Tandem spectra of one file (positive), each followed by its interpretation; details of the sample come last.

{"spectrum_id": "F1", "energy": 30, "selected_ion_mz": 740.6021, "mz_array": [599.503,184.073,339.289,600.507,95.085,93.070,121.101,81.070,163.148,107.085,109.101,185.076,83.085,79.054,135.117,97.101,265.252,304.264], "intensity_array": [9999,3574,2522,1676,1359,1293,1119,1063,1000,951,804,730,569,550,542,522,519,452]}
By mass alone: 163.148 C12H19+, 135.117 C10H15+, 121.101 C9H13+, 109.101 C8H13+, 107.085 C8H11+, 97.101 C7H13+, 95.085 C7H11+, 93.070 C7H9+, 83.085 C6H11+, 81.070 C6H9+, 79.054 C6H7+. The spectrum may be mixed. Retention time: 10.8 min.

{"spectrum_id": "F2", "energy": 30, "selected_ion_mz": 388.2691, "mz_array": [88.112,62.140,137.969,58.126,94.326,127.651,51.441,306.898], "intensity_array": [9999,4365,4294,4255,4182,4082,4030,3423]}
Best ion formula, uncertain: C20H38NO6+. Much of the strong signal is not assigned to this ion. The spectrum may be mixed. Retention time: 10.8 min.

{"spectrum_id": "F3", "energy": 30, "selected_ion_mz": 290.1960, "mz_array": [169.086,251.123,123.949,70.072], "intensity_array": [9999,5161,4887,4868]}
Best ion formula, uncertain: C14H28NO5+. This scan alone may not settle the call. Much of the strong signal is not assigned to this ion. The spectrum may be mixed. Retention time: 10.8 min.

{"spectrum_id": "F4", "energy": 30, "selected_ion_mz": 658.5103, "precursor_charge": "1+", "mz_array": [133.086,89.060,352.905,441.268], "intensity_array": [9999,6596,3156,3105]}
Likely formula C33H68O11 ([M+NH4]+, ion C33H72NO11+). Likely class: Organooxygen compounds. This scan alone may not settle the call. (p = 0.87) The spectrum may be mixed. Retention time: 10.8 min.
Possible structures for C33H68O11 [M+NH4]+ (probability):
  C13-Alcohol-10-ethoxylate, CCCCCCCCCCCCCOCCOCCOCCOCCOCCOCCOCCOCCOCCOCCO: 0.30
  CC(C)CCCCCCCCCCOCCOCCOCCOCCOCCOCCOCCOCCOCCOCCO: 0.03
  not listed: 0.67
Peaks:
  m/z 89.060 C4H9O2+
  m/z 133.086 C6H13O3+

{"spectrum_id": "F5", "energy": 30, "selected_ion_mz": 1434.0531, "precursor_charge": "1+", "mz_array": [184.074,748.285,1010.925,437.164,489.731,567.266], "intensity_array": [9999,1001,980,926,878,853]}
Best ion formula, uncertain: C76H152N2NaO16P2+. Another ion of the same compound would help confirm this. (p = 0.60). Retention time: 10.8 min.

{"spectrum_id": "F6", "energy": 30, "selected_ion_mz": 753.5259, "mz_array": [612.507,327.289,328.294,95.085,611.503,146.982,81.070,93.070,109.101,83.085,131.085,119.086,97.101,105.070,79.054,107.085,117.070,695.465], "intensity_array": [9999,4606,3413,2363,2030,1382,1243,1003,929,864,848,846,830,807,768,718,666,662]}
Ion formula C42H75NO8P+; adduct and structure open. The selected precursor is its M+1 isotope peak. Retention time: 10.8 min.

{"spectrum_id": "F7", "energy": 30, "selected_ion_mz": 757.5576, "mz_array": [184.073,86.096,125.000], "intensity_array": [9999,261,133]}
[M+H]+ of C42H78NO8P; a weak lead is PE-NMe2(20:3(5Z,8Z,11Z)/15:0), CCCCCCCCC=CCC=CCC=CCCCC(=O)OCC(COP(=O)(O)OCCN(C)C)OC(=O)CCCCCCCCCCCCCC or something close to it. The selected precursor is its M+1 isotope peak. (p = 0.52). Retention time: 10.8 min.

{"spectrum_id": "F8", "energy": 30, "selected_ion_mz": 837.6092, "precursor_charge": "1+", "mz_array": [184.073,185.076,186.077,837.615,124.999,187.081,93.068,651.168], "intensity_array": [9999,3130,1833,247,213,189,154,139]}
Best ion formula, uncertain: C47H86N2O8P+. Another ion of the same compound would help confirm this. (p = 0.77). Retention time: 10.8 min.
Peaks:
  m/z 184.073 C5H15NO4P+
  m/z 837.615 precursor

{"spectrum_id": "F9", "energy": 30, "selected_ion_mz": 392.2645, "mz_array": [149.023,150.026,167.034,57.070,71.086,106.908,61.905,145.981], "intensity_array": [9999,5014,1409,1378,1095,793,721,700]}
Best ion formula, uncertain: C19H38NO7+. The call may need more than this one scan. (p = 0.71) The spectrum may be mixed. Retention time: 10.8 min.
Peaks:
  m/z 57.070 C4H9+
  m/z 71.086 C5H11+
  m/z 149.023 C8H5O3+
  m/z 167.034 C8H7O4+

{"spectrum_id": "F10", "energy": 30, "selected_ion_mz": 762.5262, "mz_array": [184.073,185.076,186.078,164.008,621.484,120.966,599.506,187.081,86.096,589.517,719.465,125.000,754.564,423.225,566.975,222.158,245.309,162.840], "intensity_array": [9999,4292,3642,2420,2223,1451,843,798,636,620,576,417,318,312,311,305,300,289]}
Likely formula C40H76NO10P ([M+H]+, ion C40H77NO10P+). Likely class: Glycerophospholipids. (p = 0.93) The spectrum may be mixed. Retention time: 10.8 min.
Peaks:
  m/z 86.096 C5H12N+
  m/z 125.000 C2H6O4P+
  m/z 184.073 C5H15NO4P+
  m/z 589.517 C38H69O4+ (C2H8NO6P lost)
  m/z 621.484 C34H70O7P+ (C6H7NO3 lost)

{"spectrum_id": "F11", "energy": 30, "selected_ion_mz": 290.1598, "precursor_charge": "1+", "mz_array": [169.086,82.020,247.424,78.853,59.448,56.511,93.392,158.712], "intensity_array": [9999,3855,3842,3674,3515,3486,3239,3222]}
Ion formula C13H24NO6+; adduct and structure open. This scan alone may not settle the call. Much of the strong signal is not assigned to this ion. Retention time: 10.8 min.

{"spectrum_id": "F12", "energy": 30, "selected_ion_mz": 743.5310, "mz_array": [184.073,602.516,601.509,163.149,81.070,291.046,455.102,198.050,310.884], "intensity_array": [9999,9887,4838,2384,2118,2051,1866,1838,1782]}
Best ion formula, uncertain: C40H76N2O8P+. This scan alone may not settle the call. (p = 0.72). Retention time: 10.8 min.
Peaks:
  m/z 81.070 C6H9+
  m/z 163.149 C12H19+
  m/z 184.073 C5H15NO4P+

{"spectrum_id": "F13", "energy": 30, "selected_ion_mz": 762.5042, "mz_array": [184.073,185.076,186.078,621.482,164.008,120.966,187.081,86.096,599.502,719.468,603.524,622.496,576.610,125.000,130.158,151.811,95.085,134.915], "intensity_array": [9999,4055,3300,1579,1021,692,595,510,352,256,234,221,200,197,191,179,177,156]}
Best ion formula, uncertain: C41H74NNaO8P+. Likely class: Glycerophospholipids. (p = 0.74) The spectrum may be mixed. Retention time: 10.8 min.
Peaks:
  m/z 86.096 C5H12N+
  m/z 164.008 C2H8NNaO4P+
  m/z 621.482 C39H66NaO4+ (C2H8NO4P lost)

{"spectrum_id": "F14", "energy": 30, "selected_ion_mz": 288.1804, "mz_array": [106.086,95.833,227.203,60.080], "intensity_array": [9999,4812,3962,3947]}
Best ion formula, uncertain: C14H26NO5+. (p = 0.74). Retention time: 10.8 min.
Peaks:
  m/z 60.080 C3H10N+
  m/z 106.086 C4H12NO2+ (C10H14O3 lost)

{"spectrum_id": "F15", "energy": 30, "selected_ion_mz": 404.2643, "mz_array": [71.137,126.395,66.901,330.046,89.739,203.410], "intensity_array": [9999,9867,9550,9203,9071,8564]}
Best ion formula, uncertain: C20H38NO7+. This scan alone may not settle the call. Much of the strong signal is not assigned to this ion. Retention time: 10.8 min.

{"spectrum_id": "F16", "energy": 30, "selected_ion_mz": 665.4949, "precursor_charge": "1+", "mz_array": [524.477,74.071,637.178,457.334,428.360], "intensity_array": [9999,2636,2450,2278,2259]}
Ion formula C35H71NO8P+; adduct and structure open. The selected precursor is its M+1 isotope peak. Retention time: 10.8 min.

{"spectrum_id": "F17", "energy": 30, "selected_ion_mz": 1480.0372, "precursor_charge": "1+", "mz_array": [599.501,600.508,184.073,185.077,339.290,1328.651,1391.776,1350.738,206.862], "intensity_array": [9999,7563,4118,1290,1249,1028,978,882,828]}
Best ion formula, uncertain: C82H149N2O16P2+. Another ion of the same compound would help confirm this. Much of the strong signal is not assigned to this ion. Retention time: 10.8 min.

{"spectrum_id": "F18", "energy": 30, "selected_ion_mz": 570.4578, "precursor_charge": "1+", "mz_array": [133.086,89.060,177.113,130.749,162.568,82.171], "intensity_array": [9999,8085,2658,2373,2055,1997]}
Likely formula C29H60O9 ([M+NH4]+, ion C29H64NO9+). (p = 0.95). Retention time: 10.8 min.
Possible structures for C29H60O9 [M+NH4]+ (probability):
  CCCCCCCCCCCC(C)OCCOCCOCCOCCOCCOCCOCCOCCO: 0.26
  CCCCCCCCCCCCCOCCOCCOCCOCCOCCOCCOCCOCCO: 0.14
  CCCCCCCCCCC(CC)OCCOCCOCCOCCOCCOCCOCCOCCO (in silico): 0.04
  CCCCCCC(CCCCCC)OCCOCCOCCOCCOCCOCCOCCOCCO (in silico): 0.03
  not listed: 0.53
Peaks:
  m/z 89.060 C4H9O2+
  m/z 133.086 C6H13O3+

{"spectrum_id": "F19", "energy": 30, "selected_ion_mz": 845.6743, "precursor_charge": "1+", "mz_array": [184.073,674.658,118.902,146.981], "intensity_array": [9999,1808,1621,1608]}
Best ion formula, uncertain: C47H94N2O8P+. Retention time: 10.8 min.
Peaks:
  m/z 184.073 C5H15NO4P+

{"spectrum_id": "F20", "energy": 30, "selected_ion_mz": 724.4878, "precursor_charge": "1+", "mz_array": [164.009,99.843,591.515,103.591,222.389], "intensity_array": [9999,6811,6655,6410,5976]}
Best ion formula, uncertain: C38H72NNaO8P+. This scan alone may not settle the call. Much of the strong signal is not assigned to this ion. Retention time: 10.8 min.

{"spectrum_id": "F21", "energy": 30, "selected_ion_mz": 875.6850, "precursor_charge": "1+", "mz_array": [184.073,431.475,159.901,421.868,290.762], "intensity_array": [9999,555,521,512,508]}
Probably PC 40:2;O, C48H92NO9P, as [M+NH4]+. (p = 0.82). Retention time: 10.8 min.
Peaks:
  m/z 184.073 C5H15NO4P+

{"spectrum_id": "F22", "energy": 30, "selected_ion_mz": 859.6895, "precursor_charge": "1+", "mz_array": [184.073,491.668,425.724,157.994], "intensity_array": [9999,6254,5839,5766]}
Likely formula C48H92NO8P ([M+NH4]+, ion C48H96N2O8P+). Retention time: 10.8 min.

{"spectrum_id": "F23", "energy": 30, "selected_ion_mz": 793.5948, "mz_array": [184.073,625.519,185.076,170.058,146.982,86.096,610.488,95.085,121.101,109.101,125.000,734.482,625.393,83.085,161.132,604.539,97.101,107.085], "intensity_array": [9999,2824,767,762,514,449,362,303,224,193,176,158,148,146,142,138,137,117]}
Probably PC O-38:6, C46H82NO7P, as [M+H]+. The selected precursor is its M+1 isotope peak. (p = 0.85). Retention time: 10.8 min.

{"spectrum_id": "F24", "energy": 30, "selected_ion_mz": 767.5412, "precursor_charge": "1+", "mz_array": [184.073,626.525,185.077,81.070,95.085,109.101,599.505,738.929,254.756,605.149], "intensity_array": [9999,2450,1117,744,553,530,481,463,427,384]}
Ion formula C43H77NO8P+; adduct and structure open. Likely class: Glycerophospholipids. The selected precursor is its M+1 isotope peak. (p = 0.98). Retention time: 10.8 min.

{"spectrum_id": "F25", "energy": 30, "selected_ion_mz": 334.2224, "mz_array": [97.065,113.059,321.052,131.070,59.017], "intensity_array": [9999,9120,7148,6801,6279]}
Best ion formula, uncertain: C16H32NO6+. (p = 0.71) The spectrum may be mixed. Retention time: 10.9 min.
Possible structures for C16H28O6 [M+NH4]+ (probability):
  oscr#15, CC1OC(OCCCCCCCC=CC(=O)O)C(O)CC1O: 0.10
  not listed: 0.90
Peaks:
  m/z 97.065 C6H9O+
  m/z 113.059 C6H9O2+
  m/z 131.070 C6H11O3+

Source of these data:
Sample origin: Caenorhabditis elegans
Instrument: Thermo Orbitrap ID-X Tribrid
Medium: NGM plates with OP50, 51 mM NaCl
Time: day 1 adult
Material: whole worms (day 1 adults)
Genotype: wild type
Method: positive mode lipidomics, C18
Run details: sample source: C.Elegans tissue
Study: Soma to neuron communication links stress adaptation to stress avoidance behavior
